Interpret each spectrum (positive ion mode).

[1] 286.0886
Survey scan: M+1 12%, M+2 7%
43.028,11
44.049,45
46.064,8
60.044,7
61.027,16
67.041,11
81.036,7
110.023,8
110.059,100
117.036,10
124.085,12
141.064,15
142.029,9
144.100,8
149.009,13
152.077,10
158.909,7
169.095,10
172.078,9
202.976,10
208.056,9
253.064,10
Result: Best ion formula, uncertain: C12H16NO7+. A better scan would help confirm this. Confidence 0.80. Eluted at 1.4 min. CE 20.
Assigned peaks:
- 110.059 = C6H8NO+ loss of C6H8O6
- 110.023 = C5H4NO2+ loss of C7H12O5
- 61.027 = C2H5O2+
- 60.044 = C2H6NO+
- 46.064 = C2H8N+
- 44.049 = C2H6N+
Ranked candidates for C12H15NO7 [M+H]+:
- Nc1ccc(OC2OC(C(=O)O)C(O)C(O)C2O)cc1 (0.15)
- Nc1ccccc1OC1OC(C(=O)O)C(O)C(O)C1O (0.09)
- 6-(3-aminophenoxy)-3,4,5-trihydroxyoxane-2-carboxylic acid, Nc1cccc(OC2OC(C(=O)O)C(O)C(O)C2O)c1 (0.04)
- not listed (0.72)

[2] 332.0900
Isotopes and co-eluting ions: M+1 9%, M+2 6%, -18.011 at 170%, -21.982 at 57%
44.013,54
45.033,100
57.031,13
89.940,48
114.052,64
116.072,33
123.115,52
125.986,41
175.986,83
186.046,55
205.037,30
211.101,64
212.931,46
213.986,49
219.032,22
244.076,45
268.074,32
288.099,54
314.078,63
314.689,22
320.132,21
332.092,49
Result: Losses from the precursor: H2O to 314.078, CO2 to 288.099, CH2O2 + H2O to 268.074. Fragments with one fitting formula: 45.033 C2H5O+. Eluted at 1.4 min. CE 20.

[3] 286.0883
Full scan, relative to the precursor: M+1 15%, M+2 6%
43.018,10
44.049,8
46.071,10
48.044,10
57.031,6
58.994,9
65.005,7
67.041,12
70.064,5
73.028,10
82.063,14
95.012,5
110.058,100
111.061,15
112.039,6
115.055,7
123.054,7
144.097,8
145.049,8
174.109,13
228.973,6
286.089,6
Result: Best ion formula, uncertain: C12H16NO7+. A better scan would help confirm this. Confidence 0.79. Eluted at 1.4 min. CE 20.
Assigned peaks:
- 286.089 = C12H16NO7+ precursor
- 145.049 = C6H9O4+ loss of C6H7NO3
- 115.055 = C9H7+ loss of C3H9NO7
- 112.039 = C5H6NO2+ loss of C7H10O5
- 110.058 = C6H8NO+ loss of C6H8O6
- 95.012 = C5H3O2+ loss of C7H13NO5
- 73.028 = C3H5O2+
- 70.064 = C4H8N+
- 57.031 = C3H5O+
- 48.044 = CH6NO+
- 44.049 = C2H6N+
- 43.018 = C2H3O+
Ranked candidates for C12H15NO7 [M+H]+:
- Nc1ccc(OC2OC(C(=O)O)C(O)C(O)C2O)cc1 (0.15)
- Nc1ccccc1OC1OC(C(=O)O)C(O)C(O)C1O (0.09)
- 6-(3-aminophenoxy)-3,4,5-trihydroxyoxane-2-carboxylic acid, Nc1cccc(OC2OC(C(=O)O)C(O)C(O)C2O)c1 (0.04)
- not listed (0.72)

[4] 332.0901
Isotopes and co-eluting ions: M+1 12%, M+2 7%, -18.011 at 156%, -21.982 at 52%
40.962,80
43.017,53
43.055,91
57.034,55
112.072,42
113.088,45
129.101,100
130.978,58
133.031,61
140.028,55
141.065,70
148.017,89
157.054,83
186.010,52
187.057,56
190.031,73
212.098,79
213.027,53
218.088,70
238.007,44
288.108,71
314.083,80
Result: Losses from the precursor: H2O to 314.083. Fragments with one fitting formula: 57.034 C3H5O+, 43.055 C3H7+, 43.017 C2H3O+. Eluted at 1.4 min. CE 20.

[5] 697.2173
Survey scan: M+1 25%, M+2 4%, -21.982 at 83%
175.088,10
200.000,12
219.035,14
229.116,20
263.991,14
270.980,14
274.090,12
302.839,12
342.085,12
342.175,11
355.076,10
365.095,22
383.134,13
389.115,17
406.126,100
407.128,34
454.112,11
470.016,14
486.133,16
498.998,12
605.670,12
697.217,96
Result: Tentatively 3'-SLN, CC(=O)NC1C(O)OC(CO)C(OC2OC(CO)C(O)C(OC3(C(=O)O)CC(O)C(NC(C)=O)C(C(O)C(O)CO)O3)C2O)C1O or a related isomer (C25H42N2O19, [M+Na]+). A better scan would help confirm this. Confidence 0.68. Eluted at 1.4 min. CE 20.
Assigned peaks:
- 697.217 = C25H42N2NaO19+ precursor
- 406.126 = C14H25NNaO11+
- 342.175 = C13H28NO9+
Ranked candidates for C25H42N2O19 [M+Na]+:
- CC(=O)NC(C=O)C(O)C(OC1OC(COC2(C(=O)O)CC(O)C(NC(C)=O)C(C(O)C(O)CO)O2)C(O)C(O)C1O)C(O)CO (0.12)
- 3'-SLN, CC(=O)NC1C(O)OC(CO)C(OC2OC(CO)C(O)C(OC3(C(=O)O)CC(O)C(NC(C)=O)C(C(O)C(O)CO)O3)C2O)C1O (0.09)
- 3-Sialyl-N-acetyllactosamine, CC(=O)NC1OC(CO)C(OC2OC(CO)C(O)C(OC3(C(=O)O)CC(O)C(NC(C)=O)C(C(O)C(O)CO)O3)C2O)C(O)C1O (0.03)
- CC(=O)NC1C(O)OC(COC2(C(=O)O)CC(O)C(NC(C)=O)C(C(O)C(O)CO)O2)C(OC2OC(CO)C(O)C(O)C2O)C1O (0.03)
- not listed (0.73)

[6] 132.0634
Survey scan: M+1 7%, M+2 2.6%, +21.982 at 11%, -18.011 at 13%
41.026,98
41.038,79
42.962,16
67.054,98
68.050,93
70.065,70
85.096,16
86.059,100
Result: [M+H]+ of C5H9NO3, probably 4-hydroxyproline, O=C(O)C1CC(O)CN1. Likely class: Carboxylic acids and derivatives. Confidence 0.78. Eluted at 1.4 min. CE 20.
Assigned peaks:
- 86.059 = C4H8NO+ loss of CH2O2
- 70.065 = C4H8N+ pyrrolinium (proline/pyrrolidine immonium)
- 68.050 = C4H6N+ loss of CH2O2 + H2O
- 41.038 = C3H5+ loss of C2H5NO3
Ranked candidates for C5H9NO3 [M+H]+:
- 4-hydroxyproline, O=C(O)C1CC(O)CN1 (0.78)
- Proline, 1-hydroxy-, O=C(O)C1CCCN1O (0.07)
- not listed (0.15)

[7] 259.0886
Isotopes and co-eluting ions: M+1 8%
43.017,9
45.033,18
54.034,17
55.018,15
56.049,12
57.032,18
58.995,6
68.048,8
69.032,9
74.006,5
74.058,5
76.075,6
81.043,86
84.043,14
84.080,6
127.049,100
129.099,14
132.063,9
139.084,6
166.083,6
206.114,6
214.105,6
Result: Ion C10H15N2O6+, likely [M+H]+ of C10H14N2O6; structure open. Confidence 0.87. Eluted at 1.4 min. CE 20.
Assigned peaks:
- 139.084 = C7H11N2O+ loss of C3H4O5
- 132.063 = C5H10NO3+ loss of C5H5NO3
- 127.049 = C5H7N2O2+ loss of C5H8O4
- 84.080 = C5H10N+ loss of C5H5NO6
- 84.043 = C4H6NO+ loss of C6H9NO5
- 81.043 = C4H5N2+ loss of C6H10O6
- 76.075 = C3H10NO+ loss of C7H5NO5
- 74.058 = C3H8NO+ loss of C7H7NO5
- 69.032 = C4H5O+ loss of C6H10N2O5
- 68.048 = C4H6N+ loss of C6H9NO6
- 57.032 = C3H5O+
- 56.049 = C3H6N+
- 55.018 = C3H3O+
- 54.034 = C3H4N+
- 45.033 = C2H5O+
- 43.017 = C2H3O+
Ranked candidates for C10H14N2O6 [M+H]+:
- Imidazoleacetic acid riboside, O=C(O)Cc1cn(C2OC(CO)C(O)C2O)cn1 (0.12)
- O=C(O)Cc1cncn1C1OC(CO)C(O)C1O (0.03)
- not listed (0.85)

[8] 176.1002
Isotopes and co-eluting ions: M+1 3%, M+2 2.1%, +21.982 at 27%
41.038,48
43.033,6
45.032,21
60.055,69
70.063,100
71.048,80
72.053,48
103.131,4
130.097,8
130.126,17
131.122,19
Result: Ion C6H14N3O3+, likely [M+H]+ of C6H13N3O3; structure open. A better scan would help confirm this. Confidence 0.89. Eluted at 1.4 min. CE 20.
Assigned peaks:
- 130.097 = C5H12N3O+ loss of CH2O2
- 71.048 = C4H7O+ loss of C2H7N3O2
- 70.063 = C4H8N+ loss of C2H6N2O3
- 41.038 = C3H5+ loss of C3H9N3O3
Ranked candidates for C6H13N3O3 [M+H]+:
- 5-Guanidino-2-hydroxypentanoic acid, N=C(N)NCCCC(O)C(=O)O (0.28)
- not listed (0.72)

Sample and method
Sample origin: Homo sapiens
Mass spectrometer: Bruker TIMS tof MS
Sample: extract: FASP filtrate; material: urine; chromatography: Reversed phase; Bruker Intensity Solo 1.8 C18-2 (2.1 × 100 mm 1.8 μm 90 Å); sample source: Urine; factor: Metabolite peak Area
Dataset: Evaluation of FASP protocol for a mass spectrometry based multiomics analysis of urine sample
